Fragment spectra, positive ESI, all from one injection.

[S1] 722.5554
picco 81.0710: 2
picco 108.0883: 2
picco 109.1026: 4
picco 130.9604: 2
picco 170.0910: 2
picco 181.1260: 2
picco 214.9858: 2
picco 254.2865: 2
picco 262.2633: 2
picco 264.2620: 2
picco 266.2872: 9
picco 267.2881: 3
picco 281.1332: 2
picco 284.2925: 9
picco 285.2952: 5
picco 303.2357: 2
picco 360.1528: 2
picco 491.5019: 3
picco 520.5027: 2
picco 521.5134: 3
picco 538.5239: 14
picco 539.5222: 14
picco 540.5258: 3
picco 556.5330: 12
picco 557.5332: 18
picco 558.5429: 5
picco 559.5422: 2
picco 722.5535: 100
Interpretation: Composition C40H77NNaO8+; not identified further. This ion alone may not settle the call. Eluted at 8.8 min.

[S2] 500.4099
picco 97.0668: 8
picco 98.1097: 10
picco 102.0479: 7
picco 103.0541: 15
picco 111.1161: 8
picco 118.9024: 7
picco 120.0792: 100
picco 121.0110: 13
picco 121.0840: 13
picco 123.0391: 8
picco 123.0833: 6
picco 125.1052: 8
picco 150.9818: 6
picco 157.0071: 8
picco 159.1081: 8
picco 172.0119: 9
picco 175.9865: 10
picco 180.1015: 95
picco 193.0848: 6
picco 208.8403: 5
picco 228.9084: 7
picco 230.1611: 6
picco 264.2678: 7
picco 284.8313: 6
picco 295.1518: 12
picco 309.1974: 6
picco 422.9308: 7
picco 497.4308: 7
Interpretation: Ion formula probably C32H54NO3+. Eluted at 8.9 min.

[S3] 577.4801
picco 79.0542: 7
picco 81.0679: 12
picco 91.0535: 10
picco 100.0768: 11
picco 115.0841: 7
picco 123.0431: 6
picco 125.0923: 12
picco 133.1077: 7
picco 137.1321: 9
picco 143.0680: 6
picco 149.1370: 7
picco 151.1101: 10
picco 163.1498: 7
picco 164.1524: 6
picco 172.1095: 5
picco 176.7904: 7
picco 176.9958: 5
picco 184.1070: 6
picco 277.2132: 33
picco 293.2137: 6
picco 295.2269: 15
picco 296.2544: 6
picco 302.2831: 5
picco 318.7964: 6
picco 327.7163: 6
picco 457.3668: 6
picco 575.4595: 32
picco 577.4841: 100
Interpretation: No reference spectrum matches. Formula: undetermined. Low-mass fragments fit 137.1321 C10H17+, 79.0542 C6H7+. Eluted at 9.0 min.

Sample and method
Sample origin: Homo sapiens
Acquired on: maXis
Run details: clinical group: rotavirus vaccine non-responder; material: stool; extract: ethanol extraction; recent antibiotic use: <1 month
Title: CMI - UVA Fecal Metabolomics 10.11.2018
Keywords: CMI, GNPS, Fecal, Metabolomics
